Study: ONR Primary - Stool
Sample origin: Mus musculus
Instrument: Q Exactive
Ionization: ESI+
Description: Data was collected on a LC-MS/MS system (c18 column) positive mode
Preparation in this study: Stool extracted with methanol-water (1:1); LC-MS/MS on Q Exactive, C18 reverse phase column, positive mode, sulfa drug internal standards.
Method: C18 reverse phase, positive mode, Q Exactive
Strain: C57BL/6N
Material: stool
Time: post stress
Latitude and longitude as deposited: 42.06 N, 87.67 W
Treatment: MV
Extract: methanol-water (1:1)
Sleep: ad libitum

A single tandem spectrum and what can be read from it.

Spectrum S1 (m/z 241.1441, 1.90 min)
strong (>30%): 241.1437 [C14H17N4+ (precursor)]
medium (5-30%): 70.0653 [C4H8N+] 78.0254 80.9925 82.0648 [C5H8N+] 84.0811 [C5H10N+] 134.0966 [C9H12N+] 181.0464
Call: Best ion formula, uncertain: C14H17N4+.
Candidates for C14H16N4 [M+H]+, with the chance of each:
- 11% N#Cc1nc(CC2CCCCN2)n2ccccc12
- 89% not listed
